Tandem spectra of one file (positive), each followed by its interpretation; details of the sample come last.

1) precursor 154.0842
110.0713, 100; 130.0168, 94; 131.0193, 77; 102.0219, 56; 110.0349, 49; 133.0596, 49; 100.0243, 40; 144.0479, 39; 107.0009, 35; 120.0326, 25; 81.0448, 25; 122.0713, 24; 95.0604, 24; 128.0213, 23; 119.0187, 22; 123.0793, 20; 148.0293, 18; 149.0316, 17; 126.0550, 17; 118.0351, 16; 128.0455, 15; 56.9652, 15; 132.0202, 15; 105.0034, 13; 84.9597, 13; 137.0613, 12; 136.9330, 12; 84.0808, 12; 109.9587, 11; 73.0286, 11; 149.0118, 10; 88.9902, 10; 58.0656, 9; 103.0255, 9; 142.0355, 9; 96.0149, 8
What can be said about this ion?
Ion formula probably C6H13NNaO2+. Another ion of the same compound would help confirm this. Some main peaks are unassigned, so the spectrum may be mixed. RT = 0.4 min

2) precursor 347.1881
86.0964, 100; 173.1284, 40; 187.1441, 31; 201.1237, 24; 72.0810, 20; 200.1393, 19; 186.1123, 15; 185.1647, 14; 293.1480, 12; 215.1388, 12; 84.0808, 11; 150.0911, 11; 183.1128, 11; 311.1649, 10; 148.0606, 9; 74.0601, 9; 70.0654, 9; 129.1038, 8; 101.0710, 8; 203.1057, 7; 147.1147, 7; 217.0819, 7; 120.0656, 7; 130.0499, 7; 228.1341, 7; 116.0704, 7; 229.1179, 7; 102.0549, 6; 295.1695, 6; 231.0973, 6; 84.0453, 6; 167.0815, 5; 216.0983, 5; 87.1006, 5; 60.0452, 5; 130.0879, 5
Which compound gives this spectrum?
By mass alone: 130.0499 C5H8NO3+, 120.0656 C4H10NO3+, 116.0704 C5H10NO2+, 102.0549 C4H8NO2+, 101.0710 C4H9N2O+, 86.0964 C5H12N+, 84.0808 C5H10N+, 84.0453 C4H6NO+, 74.0601 C3H8NO+, 72.0810 C4H10N+, 70.0654 C4H8N+. Commonly read as 86.0964 (leucine or isoleucine immonium), though other structures fit. No confident formula. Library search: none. RT = 0.6 min

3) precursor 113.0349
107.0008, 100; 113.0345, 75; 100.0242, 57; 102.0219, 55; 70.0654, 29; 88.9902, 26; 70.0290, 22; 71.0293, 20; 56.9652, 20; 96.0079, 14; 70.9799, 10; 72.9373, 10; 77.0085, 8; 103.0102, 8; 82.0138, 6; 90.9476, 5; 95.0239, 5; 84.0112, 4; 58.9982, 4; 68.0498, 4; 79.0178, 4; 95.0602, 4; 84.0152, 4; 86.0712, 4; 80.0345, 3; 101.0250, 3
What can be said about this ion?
Likely formula C4H4N2O2 ([M+H]+, ion C4H5N2O2+). Some main peaks are unassigned, so the spectrum may be mixed. RT = 0.4 min

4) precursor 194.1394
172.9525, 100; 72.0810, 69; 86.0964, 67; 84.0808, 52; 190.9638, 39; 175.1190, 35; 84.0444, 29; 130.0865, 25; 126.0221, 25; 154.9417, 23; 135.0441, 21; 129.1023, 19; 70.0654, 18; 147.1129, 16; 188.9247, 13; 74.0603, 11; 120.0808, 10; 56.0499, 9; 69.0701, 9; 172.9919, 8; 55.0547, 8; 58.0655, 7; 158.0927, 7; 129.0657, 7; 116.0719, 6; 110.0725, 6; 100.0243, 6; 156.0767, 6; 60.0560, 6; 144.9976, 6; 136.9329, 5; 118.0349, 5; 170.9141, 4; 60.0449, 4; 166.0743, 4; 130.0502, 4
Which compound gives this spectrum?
By mass alone: 86.0964 C5H12N+, 74.0603 C3H8NO+, 72.0810 C4H10N+, 58.0655 C3H8N+. Commonly read as 86.0964 (leucine or isoleucine immonium), though other structures fit. No confident formula. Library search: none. RT = 0.5 min

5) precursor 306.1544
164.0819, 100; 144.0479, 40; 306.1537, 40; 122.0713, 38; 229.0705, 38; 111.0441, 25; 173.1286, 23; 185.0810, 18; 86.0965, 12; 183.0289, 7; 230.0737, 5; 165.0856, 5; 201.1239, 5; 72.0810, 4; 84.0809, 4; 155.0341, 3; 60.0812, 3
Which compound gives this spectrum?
Ion formula probably C13H24NO7+. A better scan would help confirm this. RT = 0.5 min

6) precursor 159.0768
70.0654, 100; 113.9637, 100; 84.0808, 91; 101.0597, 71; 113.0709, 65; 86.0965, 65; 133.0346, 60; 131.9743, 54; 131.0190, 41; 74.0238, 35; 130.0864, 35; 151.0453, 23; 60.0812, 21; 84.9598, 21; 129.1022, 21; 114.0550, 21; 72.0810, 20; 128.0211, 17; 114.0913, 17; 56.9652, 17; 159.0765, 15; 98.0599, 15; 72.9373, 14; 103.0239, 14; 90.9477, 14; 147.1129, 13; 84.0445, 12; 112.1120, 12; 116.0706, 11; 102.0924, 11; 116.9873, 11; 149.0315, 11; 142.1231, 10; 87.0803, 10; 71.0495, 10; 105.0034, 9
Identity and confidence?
Ion formula probably C6H11N2O3+. Some main peaks are unassigned, so the spectrum may be mixed. RT = 0.4 min

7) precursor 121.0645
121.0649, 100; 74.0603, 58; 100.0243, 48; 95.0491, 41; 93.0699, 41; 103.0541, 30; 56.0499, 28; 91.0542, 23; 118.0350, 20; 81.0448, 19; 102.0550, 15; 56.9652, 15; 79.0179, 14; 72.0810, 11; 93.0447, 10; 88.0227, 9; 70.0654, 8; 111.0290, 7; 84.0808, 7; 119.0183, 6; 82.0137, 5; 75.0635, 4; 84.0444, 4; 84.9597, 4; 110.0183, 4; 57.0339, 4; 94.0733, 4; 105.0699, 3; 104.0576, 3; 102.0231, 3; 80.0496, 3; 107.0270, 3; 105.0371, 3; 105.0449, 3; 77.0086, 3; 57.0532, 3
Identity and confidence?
Losses from the precursor: H2O to 103.0541, CO to 93.0699, CH2O to 91.0542, C3H6 to 79.0179. By mass alone: 105.0699 C8H9+, 103.0541 C8H7+, 93.0699 C7H9+, 91.0542 C7H7+, 81.0448 C4H5N2+, 80.0496 C5H6N+, 79.0179 C5H3O+, 72.0810 C4H10N+, 57.0339 C3H5O+. Commonly read as 91.0542 (benzyl or tropylium), though other structures fit. No confident formula. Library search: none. RT = 0.4 min

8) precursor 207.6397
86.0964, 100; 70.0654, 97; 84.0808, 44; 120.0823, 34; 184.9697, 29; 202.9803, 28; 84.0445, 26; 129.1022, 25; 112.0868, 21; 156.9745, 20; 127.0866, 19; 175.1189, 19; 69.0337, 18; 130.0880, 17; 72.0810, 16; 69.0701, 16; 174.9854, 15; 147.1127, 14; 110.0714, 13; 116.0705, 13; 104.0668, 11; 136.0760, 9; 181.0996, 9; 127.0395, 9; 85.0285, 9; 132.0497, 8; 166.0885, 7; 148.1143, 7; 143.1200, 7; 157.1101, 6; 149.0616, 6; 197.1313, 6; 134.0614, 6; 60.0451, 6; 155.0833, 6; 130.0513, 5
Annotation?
No confident formula. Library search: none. RT = 0.6 min

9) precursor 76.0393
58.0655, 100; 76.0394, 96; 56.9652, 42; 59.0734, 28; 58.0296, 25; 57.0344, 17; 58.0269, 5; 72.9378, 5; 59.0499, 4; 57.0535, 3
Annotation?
Likely formula C2H5NO2 ([M+H]+, ion C2H6NO2+). Some main peaks are unassigned, so the spectrum may be mixed. RT = 0.6 min

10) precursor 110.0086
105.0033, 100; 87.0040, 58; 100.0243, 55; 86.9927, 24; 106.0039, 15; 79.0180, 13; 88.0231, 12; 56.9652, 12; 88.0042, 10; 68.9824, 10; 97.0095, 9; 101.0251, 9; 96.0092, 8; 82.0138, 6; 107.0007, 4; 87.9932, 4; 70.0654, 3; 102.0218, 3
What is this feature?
Probably not a sample metabolite as such: magnesium adduct ion, MgC3H4NO2+. RT = 0.5 min

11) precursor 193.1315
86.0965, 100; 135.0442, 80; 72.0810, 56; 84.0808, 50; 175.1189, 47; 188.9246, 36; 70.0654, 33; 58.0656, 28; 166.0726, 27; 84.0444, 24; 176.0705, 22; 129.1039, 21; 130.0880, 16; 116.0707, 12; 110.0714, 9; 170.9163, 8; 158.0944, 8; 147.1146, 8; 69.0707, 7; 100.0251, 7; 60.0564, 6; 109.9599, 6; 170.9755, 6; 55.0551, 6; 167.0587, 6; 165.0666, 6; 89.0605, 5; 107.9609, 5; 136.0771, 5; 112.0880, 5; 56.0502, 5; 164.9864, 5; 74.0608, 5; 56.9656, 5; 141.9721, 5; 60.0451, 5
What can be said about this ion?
Likely formula C9H18N2O ([M+Na]+, ion C9H18N2NaO+). Another ion of the same compound would help confirm this. RT = 0.5 min.
Peaks:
  86.0965 C5H12N+
  84.0808 C5H10N+
  84.0444 C4H6NO+
  74.0608 C3H8NO+
  72.0810 C4H10N+
  70.0654 C4H8N+
  69.0707 C5H9+
  60.0451 C2H6NO+
  58.0656 C3H8N+
  56.0502 C3H6N+
  55.0551 C4H7+

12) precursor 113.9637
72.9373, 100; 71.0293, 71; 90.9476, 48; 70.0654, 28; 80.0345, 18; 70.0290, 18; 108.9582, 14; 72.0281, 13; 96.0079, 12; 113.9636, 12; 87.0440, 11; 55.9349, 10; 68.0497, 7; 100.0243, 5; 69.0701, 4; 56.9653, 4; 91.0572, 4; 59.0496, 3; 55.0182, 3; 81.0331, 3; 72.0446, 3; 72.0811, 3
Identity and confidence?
Probably not a sample metabolite as such: iron adduct ion, FeC2H4NO+. A better scan would help confirm this. RT = 0.7 min

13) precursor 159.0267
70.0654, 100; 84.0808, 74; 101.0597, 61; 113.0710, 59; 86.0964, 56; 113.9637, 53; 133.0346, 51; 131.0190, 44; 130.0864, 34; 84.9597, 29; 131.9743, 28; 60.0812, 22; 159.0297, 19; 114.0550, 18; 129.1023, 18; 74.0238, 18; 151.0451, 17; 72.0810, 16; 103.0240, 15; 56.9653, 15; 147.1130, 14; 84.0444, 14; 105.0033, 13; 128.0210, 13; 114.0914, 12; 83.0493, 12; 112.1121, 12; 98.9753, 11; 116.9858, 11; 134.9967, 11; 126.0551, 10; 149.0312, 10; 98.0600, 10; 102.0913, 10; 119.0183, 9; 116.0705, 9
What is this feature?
No confident formula. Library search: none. RT = 0.4 min

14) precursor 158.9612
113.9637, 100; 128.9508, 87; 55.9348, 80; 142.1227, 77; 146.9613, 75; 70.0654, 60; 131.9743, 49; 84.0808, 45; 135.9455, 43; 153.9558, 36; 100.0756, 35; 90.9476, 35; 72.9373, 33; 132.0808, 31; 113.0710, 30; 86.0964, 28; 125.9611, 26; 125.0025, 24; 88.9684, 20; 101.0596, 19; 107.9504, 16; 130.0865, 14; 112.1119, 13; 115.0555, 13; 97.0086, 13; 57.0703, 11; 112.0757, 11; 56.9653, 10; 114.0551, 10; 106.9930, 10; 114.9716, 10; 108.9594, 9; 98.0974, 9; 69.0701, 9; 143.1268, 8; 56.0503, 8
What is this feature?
Probably not a sample metabolite as such: iron adduct ion, FeC3H5NO3+. RT = 0.6 min

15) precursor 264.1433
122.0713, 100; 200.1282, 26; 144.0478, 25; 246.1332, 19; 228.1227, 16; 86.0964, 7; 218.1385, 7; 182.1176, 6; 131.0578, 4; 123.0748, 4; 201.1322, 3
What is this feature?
Ion formula probably C11H22NO6+. RT = 0.5 min

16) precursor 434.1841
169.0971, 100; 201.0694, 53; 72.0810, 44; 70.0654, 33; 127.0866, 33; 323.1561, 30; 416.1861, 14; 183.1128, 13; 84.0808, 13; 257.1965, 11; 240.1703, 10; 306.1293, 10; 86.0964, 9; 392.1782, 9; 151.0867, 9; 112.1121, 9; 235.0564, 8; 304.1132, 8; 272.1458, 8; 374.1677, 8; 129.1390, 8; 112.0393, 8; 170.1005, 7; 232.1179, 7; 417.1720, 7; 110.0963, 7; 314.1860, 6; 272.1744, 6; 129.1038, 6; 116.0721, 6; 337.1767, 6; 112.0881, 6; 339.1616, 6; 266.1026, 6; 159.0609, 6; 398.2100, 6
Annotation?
By mass alone: 129.1390 C7H17N2+, 112.1121 C7H14N+, 112.0393 C5H6NO2+, 110.0963 C7H12N+, 86.0964 C5H12N+, 84.0808 C5H10N+, 72.0810 C4H10N+, 70.0654 C4H8N+. Commonly read as 70.0654 (proline immonium), though other structures fit. No confident formula. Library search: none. RT = 0.5 min

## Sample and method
Organism or sample type: Mus musculus
Mass spectrometer: Q-Exactive
Preparation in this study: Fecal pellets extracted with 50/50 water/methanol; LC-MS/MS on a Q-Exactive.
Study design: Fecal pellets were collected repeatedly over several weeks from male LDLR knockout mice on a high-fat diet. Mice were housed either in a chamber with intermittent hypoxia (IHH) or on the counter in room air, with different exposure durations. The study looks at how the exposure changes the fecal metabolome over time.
Treatment: room air control
Dose: 6 weeks
Material: feces
Setting: On counter
Time: collection 5
Extract: 50/50 water/methanol
Genotype: LDLR knockout
Medium: high-fat diet
Cage: 8
Latitude and longitude as deposited: 32.84 N, 117.26 W
Project: Mouse Fecal Metabolites
